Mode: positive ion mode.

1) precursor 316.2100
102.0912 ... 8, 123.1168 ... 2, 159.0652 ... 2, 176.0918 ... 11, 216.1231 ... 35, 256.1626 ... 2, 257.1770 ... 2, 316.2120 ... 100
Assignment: Tentatively COC(=O)CCC(=O)OCCN1C(C)(C)CC(O)CC1(C)C (C16H29NO5, [M+H]+). Confidence 0.64. RT 187 s.
Ranked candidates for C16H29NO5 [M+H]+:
0.64 COC(=O)CCC(=O)OCCN1C(C)(C)CC(O)CC1(C)C
0.06 C=C(CC(=O)OC)OOCCN1C(C)(C)CC(O)CC1(C)C
0.03 COC(=O)CCC(=O)OCCN1C(C)(C)CCC(O)C1(C)C
0.27 something else
Fragment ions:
102.0912: C5H12NO+
123.1168: C9H15+ (loss of C7H15NO5)
159.0652: C7H11O4+ (loss of C9H19NO)
176.0918: C7H14NO4+ (loss of C9H16O)
216.1231: C10H18NO4+ (loss of C6H12O)
316.2120: C16H30NO5+ (precursor)

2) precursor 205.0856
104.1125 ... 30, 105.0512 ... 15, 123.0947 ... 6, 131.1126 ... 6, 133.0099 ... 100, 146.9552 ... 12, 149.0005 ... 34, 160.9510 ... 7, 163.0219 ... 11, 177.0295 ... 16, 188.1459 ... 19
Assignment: Best ion formula, uncertain: C12H13O3+. This scan alone may not settle the call. Much of the strong signal is not assigned to this ion. RT 191 s.

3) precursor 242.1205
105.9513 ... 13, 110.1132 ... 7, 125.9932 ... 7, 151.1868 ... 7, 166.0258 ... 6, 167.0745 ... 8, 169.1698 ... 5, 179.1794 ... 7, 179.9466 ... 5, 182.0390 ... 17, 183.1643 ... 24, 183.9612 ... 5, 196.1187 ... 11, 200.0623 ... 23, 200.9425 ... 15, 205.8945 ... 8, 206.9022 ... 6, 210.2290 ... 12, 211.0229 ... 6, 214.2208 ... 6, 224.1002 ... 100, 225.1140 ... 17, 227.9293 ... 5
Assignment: Best ion formula, uncertain: C12H20NO2S+. This scan alone may not settle the call. Much of the strong signal is not assigned to this ion. RT 192 s.

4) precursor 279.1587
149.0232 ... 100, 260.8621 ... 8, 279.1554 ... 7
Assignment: Likely formula C16H22O4 ([M+H]+, ion C16H23O4+). Class: Benzene and substituted derivatives. Confidence 0.87. RT 195 s.
Ranked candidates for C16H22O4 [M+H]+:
0.30 Dibutyl phthalate, CCCCOC(=O)c1ccccc1C(=O)OCCCC
0.11 MEHP, CCCCC(CC)COC(=O)c1ccccc1C(=O)O
0.10 Diisobutyl phthalate, CC(C)COC(=O)c1ccccc1C(=O)OCC(C)C
0.06 Octyl hydrogen phthalate, CCCCCCCCOC(=O)c1ccccc1C(=O)O
0.43 something else
Fragment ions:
149.0232: C8H5O3+ (loss of C8H18O)

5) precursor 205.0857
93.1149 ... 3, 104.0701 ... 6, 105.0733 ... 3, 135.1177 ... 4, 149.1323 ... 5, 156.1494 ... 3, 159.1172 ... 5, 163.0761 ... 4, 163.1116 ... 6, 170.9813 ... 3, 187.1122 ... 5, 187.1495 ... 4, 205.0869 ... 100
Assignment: Best ion formula, uncertain: C12H13O3+. This scan alone may not settle the call. RT 203 s.

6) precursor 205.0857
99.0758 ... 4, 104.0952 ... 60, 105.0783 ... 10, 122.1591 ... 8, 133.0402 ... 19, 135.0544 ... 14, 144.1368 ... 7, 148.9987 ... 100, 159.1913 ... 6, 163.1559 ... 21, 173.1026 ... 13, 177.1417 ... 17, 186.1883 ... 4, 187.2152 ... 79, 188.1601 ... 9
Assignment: Best ion formula, uncertain: C12H13O3+. This scan alone may not settle the call. Much of the strong signal is not assigned to this ion. RT 204 s.

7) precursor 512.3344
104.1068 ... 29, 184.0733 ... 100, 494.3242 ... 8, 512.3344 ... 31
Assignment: A weak lead: LPC 16:0;O, C24H50NO8P, [M+H]+. Confidence 0.99. RT 210 s.
Fragment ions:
104.1068: C5H14NO+
184.0733: C5H15NO4P+
494.3242: C24H49NO7P+ (loss of H2O)
512.3344: C24H51NO8P+ (precursor)

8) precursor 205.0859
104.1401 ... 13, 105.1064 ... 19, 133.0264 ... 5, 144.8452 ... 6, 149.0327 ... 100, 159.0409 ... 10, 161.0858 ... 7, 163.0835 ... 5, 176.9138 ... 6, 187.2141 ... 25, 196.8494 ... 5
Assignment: Best ion formula, uncertain: C12H13O3+. This scan alone may not settle the call. Much of the strong signal is not assigned to this ion. RT 214 s.

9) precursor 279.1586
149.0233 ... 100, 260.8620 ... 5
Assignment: Likely formula C16H22O4 ([M+H]+, ion C16H23O4+). Class: Benzene and substituted derivatives. Confidence 0.96. RT 217 s.
Ranked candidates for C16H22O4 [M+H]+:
0.30 Dibutyl phthalate, CCCCOC(=O)c1ccccc1C(=O)OCCCC
0.11 Diisobutyl phthalate, CC(C)COC(=O)c1ccccc1C(=O)OCC(C)C
0.07 MEHP, CCCCC(CC)COC(=O)c1ccccc1C(=O)O
0.05 Octyl hydrogen phthalate, CCCCCCCCOC(=O)c1ccccc1C(=O)O
0.47 something else
Fragment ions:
149.0233: C8H5O3+ (loss of C8H18O)

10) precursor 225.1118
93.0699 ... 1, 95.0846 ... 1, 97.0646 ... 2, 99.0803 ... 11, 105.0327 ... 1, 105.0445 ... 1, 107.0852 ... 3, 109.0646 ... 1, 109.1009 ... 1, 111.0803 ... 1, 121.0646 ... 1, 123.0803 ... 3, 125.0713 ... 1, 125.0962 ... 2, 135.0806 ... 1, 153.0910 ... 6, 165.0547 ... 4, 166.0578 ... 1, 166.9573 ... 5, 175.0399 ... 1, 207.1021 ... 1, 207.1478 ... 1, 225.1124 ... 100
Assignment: Likely formula C12H16O4 ([M+H]+, ion C12H17O4+). This scan alone may not settle the call. Confidence 0.88. RT 218 s.
Fragment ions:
93.0699: C7H9+ (loss of C5H8O4)
95.0846: C7H11+ (loss of C5H6O4)
97.0646: C6H9O+ (loss of C6H8O3)
99.0803: C6H11O+ (loss of C6H6O3)
105.0327: C7H5O+ (loss of C5H12O3)
107.0852: C8H11+ (loss of C4H6O4)
109.0646: C7H9O+ (loss of C5H8O3)
109.1009: C8H13+ (loss of C4H4O4)
111.0803: C7H11O+ (loss of C5H6O3)
121.0646: C8H9O+ (loss of C4H8O3)
123.0803: C8H11O+ (loss of C4H6O3)
125.0962: C8H13O+ (loss of C4H4O3)
135.0806: C9H11O+ (loss of C3H6O3)
153.0910: C9H13O2+ (loss of C3H4O2)
165.0547: C9H9O3+ (loss of C3H8O)
207.1021: C12H15O3+ (loss of H2O)
225.1124: C12H17O4+ (precursor)

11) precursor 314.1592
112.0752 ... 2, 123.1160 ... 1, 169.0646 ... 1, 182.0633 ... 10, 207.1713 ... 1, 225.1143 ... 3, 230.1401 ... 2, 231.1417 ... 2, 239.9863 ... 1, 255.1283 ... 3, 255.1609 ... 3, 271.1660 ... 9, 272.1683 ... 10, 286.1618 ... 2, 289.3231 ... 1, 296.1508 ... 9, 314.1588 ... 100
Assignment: Composition C15H24NO6+; not identified further. This scan alone may not settle the call. RT 220 s.

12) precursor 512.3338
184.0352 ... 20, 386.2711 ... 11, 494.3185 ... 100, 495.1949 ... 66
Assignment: Composition C24H51NO8P+; not identified further. This scan alone may not settle the call. RT 225 s.

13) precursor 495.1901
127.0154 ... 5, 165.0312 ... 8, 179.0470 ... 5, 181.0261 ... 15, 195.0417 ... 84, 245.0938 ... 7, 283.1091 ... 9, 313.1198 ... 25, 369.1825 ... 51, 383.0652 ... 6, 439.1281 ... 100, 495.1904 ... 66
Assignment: Losses from the precursor: C4H8 to 439.1281. Formula candidates: C21H37O9P2+ (100% of fragment height). The first would be C21H36O9P2 as [M+H]+. Assuming C21H37O9P2+: main product ions: 439.1281 C17H29O9P2+, 383.0652 C13H21O9P2+, 369.1825 C19H30O5P+, 313.1198 C15H22O5P+, 283.1091 C14H20O4P+, 245.0938 C11H18O4P+, 195.0417 C6H12O5P+, 181.0261 C5H10O5P+, 179.0470 C6H12O4P+, 165.0312 C5H10O4P+, 127.0154 C2H8O4P+. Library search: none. RT 230 s.

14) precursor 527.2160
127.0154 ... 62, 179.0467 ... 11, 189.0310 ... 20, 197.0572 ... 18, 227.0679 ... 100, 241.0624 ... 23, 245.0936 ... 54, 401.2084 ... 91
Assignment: Likely formula C22H40O10P2 ([M+H]+, ion C22H41O10P2+). Confidence 0.81. RT 231 s.
Ranked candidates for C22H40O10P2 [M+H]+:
0.14 COP(=O)(OC)OCC(CO)(CO)COP(=O)(OC)Oc1ccc(C(C)(C)C)cc1C(C)(C)C (in silico)
0.86 something else
Fragment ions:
127.0154: C2H8O4P+
179.0467: C6H12O4P+
189.0310: C7H10O4P+
197.0572: C6H14O5P+
227.0679: C7H16O6P+
241.0624: C11H14O4P+
245.0936: C11H18O4P+
401.2084: C20H34O6P+ (loss of C2H7O4P)

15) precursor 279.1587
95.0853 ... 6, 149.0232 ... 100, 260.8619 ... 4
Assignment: Tentatively Dibutyl phthalate, CCCCOC(=O)c1ccccc1C(=O)OCCCC or a related isomer (C16H22O4, [M+H]+). Class: Benzene and substituted derivatives. Confidence 0.51. RT 236 s.
Ranked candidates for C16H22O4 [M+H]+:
0.51 Dibutyl phthalate, CCCCOC(=O)c1ccccc1C(=O)OCCCC
0.07 Diisobutyl phthalate, CC(C)COC(=O)c1ccccc1C(=O)OCC(C)C
0.05 MEHP, CCCCC(CC)COC(=O)c1ccccc1C(=O)O
0.37 something else
Fragment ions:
95.0853: C7H11+ (loss of C9H12O4)
149.0232: C8H5O3+ (loss of C8H18O)

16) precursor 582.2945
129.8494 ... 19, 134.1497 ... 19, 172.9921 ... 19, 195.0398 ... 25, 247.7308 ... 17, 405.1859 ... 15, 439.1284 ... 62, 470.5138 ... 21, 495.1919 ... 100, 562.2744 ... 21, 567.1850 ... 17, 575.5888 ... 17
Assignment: Formula candidates: C35H40N3O5+ (44% of fragment height). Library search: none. RT 236 s.

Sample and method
Mass spectrometer: LTQ Velos ETD
Run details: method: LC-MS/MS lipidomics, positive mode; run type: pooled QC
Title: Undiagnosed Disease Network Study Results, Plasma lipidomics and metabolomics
